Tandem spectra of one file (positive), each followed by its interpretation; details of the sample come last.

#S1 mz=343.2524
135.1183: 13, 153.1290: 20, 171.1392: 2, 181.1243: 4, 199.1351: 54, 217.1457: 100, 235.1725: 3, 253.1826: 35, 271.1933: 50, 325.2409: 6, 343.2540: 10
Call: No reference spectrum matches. Formula candidates: C19H35O5+ 0.77. Top candidate: [M+H]+ of C19H34O5. If C19H35O5+: main product ions: 325.2409 C19H33O4+, 271.1933 C15H27O4+, 253.1826 C15H25O3+, 217.1457 C11H21O4+, 199.1351 C11H19O3+, 153.1290 C10H17O+, 135.1183 C10H15+. It comes off at 0.5 min.

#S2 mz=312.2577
109.1022: 64 = C8H13+, 161.1342: 17 = C12H17+, 195.0595: 14, 253.8936: 100, 260.8098: 15, 277.2196: 90 = C18H29O2+, 294.2451: 43 = C18H32NO2+, 295.2289: 27 = C18H31O3+, 312.2600: 25 = C18H34NO3+ (precursor)
Call: Best ion formula, uncertain: C18H34NO3+. Another ion of the same compound would help confirm this. (p = 0.54). It comes off at 1.2 min.

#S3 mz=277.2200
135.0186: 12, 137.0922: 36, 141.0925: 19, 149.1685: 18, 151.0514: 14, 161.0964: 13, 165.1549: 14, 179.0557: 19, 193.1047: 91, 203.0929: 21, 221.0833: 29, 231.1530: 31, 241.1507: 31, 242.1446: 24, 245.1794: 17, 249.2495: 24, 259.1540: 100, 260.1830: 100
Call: Best ion formula, uncertain: C18H29O2+. This scan alone may not settle the call. Much of the strong signal is not assigned to this ion. It comes off at 0.4 min.

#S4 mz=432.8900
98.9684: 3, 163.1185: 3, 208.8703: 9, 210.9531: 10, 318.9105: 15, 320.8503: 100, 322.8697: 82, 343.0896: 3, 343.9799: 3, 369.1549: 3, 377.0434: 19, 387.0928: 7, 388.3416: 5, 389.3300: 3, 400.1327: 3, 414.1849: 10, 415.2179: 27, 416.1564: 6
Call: Likely inorganic or metal-containing ion. This scan alone may not settle the call. (p = 0.78). It comes off at 1.2 min.

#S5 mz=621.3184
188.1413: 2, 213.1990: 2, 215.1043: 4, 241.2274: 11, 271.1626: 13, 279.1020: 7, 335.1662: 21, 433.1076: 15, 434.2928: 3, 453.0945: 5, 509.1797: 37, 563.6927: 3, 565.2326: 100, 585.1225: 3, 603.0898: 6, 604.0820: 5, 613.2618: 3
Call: Composition C33H51O7P2+; not identified further. This scan alone may not settle the call. Much of the strong signal is not assigned to this ion. It comes off at 0.6 min.

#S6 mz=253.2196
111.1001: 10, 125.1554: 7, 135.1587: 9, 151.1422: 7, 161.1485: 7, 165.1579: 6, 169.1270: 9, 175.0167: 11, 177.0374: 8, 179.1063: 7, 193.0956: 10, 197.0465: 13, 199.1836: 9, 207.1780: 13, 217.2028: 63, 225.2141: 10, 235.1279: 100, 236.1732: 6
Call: Best ion formula, uncertain: C16H29O2+. This scan alone may not settle the call. Much of the strong signal is not assigned to this ion. It comes off at 0.6 min.

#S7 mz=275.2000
105.0345: 1 = C7H5O+, 116.9689: 1, 119.0868: 1 = C9H11+, 133.1029: 1 = C10H13+, 135.0817: 2 = C9H11O+, 145.1024: 2 = C11H13+, 159.1186: 2 = C12H15+, 161.1345: 1 = C12H17+, 165.1291: 1 = C11H17O+, 173.1351: 1 = C13H17+, 177.1294: 2 = C12H17O+, 191.1456: 2 = C13H19O+, 219.1410: 2 = C14H19O2+, 229.1979: 6 = C17H25+, 239.1823: 2 = C18H23+, 247.2085: 9 = C17H27O+, 257.1931: 14 = C18H25O+, 275.2037: 100 = C18H27O2+ (precursor)
Call: Best ion formula, uncertain: C18H27O2+. (p = 0.80). It comes off at 1.0 min.
Structure candidates for C18H26O2 [M+H]+, most likely first: Nandrolone, CC12CCC3C4CCC(=O)C=C4CCC3C1CCC2O, p=10% | CC12CCC3C4=CC(=O)CCC4CCC3C1CCC2O, p=7% | other, p=83%

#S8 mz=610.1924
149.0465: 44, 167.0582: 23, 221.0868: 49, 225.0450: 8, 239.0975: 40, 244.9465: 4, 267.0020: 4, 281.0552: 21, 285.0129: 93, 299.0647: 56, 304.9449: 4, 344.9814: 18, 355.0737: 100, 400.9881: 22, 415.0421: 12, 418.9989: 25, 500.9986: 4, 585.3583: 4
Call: Likely siloxane background ion. (p = 0.95). It comes off at 1.0 min.

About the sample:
Source: Mus musculus
Acquired on: LTQ Orbitrap Velos
Study design: Lipidomics of mouse dendritic cells infected with wild-type West Nile virus (NY strain), compared with mock-inoculated and untreated cells. Cells were sampled over a time course from 0 to 24 hours with two biological replicates per condition.
Preparation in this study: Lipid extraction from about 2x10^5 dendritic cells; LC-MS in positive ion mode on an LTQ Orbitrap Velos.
Sample: method: lipidomics, positive mode, LTQ Orbitrap Velos; treatment: mock inoculum; material: dendritic cells; time: 24 h
Project: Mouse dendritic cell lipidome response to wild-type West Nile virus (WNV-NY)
